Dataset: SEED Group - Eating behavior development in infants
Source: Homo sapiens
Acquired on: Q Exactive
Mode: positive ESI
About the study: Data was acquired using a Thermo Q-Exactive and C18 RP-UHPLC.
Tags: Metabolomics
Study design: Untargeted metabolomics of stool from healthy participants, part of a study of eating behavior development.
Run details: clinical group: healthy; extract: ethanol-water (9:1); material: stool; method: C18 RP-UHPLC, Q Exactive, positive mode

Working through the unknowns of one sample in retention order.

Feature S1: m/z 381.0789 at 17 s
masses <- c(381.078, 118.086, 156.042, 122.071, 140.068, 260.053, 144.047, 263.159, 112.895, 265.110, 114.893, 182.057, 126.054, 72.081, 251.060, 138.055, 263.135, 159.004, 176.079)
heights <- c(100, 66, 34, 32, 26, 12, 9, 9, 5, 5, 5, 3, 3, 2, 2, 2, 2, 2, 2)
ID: Low-mass fragments fit 122.071 C6H8N3+, 118.086 C5H12NO2+. Formula: undetermined. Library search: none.

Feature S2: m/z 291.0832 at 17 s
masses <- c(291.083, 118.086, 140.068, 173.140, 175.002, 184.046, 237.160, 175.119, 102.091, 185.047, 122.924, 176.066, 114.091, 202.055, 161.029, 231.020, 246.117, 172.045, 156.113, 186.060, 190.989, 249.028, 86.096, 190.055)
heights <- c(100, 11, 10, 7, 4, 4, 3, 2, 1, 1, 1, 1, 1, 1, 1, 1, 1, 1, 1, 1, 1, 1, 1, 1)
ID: Low-mass fragments fit 118.086 C5H12NO2+. Formula: undetermined. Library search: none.

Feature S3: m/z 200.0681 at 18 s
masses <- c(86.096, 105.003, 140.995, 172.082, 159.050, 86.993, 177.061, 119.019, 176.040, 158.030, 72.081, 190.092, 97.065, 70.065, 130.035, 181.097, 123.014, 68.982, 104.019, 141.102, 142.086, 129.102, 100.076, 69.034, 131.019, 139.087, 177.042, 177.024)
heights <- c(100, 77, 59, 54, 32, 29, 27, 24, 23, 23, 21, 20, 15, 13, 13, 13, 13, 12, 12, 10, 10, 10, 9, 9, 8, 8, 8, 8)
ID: Neutral losses: C3H9N to 140.995. Ion formula probably C7H15KNO3+. Another ion of the same compound would help confirm this. Some main peaks are unassigned, so the spectrum may be mixed.

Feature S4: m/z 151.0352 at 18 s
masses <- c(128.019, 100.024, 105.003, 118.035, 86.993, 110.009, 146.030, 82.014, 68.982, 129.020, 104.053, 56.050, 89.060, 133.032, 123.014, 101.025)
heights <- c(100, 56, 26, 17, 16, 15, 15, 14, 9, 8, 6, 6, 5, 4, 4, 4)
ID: Probably not a sample metabolite as such: magnesium adduct ion, MgC5H7N2O2+.

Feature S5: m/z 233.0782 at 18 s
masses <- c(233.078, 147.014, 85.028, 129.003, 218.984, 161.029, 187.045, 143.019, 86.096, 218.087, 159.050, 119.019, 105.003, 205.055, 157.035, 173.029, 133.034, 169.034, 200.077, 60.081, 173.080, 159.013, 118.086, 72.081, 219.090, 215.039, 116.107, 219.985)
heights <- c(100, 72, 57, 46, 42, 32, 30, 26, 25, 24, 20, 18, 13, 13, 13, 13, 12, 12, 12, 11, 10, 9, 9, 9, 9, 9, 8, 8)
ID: Low-mass fragments fit 118.086 C5H12NO2+, 86.096 C5H12N+, 85.028 C4H5O2+, 72.081 C4H10N+, 60.081 C3H10N+. Commonly read as 86.096 (leucine or isoleucine immonium), 85.028 (the acylcarnitine marker), though other structures fit. Formula: undetermined. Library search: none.

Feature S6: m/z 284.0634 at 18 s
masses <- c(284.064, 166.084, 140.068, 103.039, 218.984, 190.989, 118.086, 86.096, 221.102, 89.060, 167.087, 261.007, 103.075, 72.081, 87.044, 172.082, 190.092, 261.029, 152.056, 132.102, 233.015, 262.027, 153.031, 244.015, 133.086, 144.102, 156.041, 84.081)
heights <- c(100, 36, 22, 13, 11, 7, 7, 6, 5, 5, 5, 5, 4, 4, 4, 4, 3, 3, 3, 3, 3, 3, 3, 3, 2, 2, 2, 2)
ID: Low-mass fragments fit 118.086 C5H12NO2+, 103.075 C5H11O2+, 103.039 C4H7O3+, 89.060 C4H9O2+, 72.081 C4H10N+. Formula: undetermined. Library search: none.

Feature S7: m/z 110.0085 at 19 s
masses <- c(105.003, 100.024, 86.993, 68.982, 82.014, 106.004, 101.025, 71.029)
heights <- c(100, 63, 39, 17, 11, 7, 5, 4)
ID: Probably not a sample metabolite as such: magnesium adduct ion, MgC3H4NO2+.

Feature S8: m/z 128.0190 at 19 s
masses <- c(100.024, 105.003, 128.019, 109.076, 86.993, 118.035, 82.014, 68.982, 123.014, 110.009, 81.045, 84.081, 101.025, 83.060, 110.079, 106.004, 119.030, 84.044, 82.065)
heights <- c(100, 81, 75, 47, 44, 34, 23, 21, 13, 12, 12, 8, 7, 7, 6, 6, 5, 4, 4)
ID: Probably not a sample metabolite as such: magnesium adduct ion, MgC3H6NO3+.

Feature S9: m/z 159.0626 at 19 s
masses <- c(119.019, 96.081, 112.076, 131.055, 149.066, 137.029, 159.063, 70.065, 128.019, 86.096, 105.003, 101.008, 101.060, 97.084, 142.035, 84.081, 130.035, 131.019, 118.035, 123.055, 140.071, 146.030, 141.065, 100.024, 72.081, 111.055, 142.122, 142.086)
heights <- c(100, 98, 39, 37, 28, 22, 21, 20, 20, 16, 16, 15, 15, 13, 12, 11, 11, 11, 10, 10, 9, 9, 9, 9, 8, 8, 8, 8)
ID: Low-mass fragments fit 111.055 C5H7N2O+. Formula: undetermined. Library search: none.

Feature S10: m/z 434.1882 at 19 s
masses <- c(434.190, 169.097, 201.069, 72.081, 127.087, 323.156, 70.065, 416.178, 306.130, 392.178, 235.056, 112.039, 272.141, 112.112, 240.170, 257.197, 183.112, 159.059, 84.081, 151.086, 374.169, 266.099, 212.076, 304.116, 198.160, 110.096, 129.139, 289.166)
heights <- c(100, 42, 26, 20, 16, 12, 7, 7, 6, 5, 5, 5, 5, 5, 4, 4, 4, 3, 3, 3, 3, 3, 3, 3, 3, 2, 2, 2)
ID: Neutral losses: H2O to 416.178, C2H2O to 392.178. Ion C17H32N5O4S2+, likely [M+H]+ of C17H31N5O4S2; structure open. Likely class: Carboxylic acids and derivatives.

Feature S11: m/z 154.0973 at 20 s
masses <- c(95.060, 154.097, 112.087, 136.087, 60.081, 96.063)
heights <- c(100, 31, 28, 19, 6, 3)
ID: Neutral losses: H2O to 136.087, C2H2O to 112.087. [M+H]+ of C7H11N3O, probably N-Acetylhistamine, CC(=O)NCCc1c[nH]cn1.
Ranked candidates for C7H11N3O [M+H]+: 88% N-Acetylhistamine, CC(=O)NCCc1c[nH]cn1 | 12% something else

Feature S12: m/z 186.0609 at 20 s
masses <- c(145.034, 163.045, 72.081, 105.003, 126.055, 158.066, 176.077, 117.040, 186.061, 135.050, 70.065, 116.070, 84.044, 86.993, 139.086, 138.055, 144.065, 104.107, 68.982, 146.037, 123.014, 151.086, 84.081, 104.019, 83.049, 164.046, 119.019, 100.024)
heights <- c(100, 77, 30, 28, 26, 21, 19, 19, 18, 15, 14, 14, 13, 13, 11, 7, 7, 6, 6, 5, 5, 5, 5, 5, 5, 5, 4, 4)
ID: Neutral losses: CO to 158.066. Low-mass fragments fit 116.070 C5H10NO2+. Formula: undetermined. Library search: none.

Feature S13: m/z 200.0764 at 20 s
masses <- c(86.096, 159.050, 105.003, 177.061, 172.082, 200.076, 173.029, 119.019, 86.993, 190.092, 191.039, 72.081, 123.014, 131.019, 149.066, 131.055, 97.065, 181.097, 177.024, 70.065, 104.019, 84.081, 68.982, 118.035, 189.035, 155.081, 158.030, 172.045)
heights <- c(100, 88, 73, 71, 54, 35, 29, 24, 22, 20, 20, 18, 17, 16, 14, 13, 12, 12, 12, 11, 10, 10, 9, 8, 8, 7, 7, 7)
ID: Neutral losses: CO to 172.082. Formula: undetermined. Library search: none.

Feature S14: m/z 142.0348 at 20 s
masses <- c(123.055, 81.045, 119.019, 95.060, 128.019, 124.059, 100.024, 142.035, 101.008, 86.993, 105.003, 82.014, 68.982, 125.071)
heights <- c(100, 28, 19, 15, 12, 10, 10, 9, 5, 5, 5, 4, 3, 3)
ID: Probably not a sample metabolite as such: magnesium adduct ion, MgC4H8NO3+.

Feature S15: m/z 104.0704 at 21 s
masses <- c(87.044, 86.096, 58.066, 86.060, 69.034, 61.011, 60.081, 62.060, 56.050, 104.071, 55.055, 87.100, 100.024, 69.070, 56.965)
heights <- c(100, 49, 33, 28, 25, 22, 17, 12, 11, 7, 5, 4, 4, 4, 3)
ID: Neutral losses: NH3 to 87.044, H2O to 86.060, H2O + NH3 to 69.034, CH2O2 to 58.066. Main product ions: 87.044 C4H7O2+, 58.066 C3H8N+. [M+H]+ of C4H9NO2, probably gamma-Aminobutyric acid, NCCCC(=O)O. Likely class: Carboxylic acids and derivatives.
Ranked candidates for C4H9NO2 [M+H]+: 73% gamma-Aminobutyric acid, NCCCC(=O)O | 27% something else
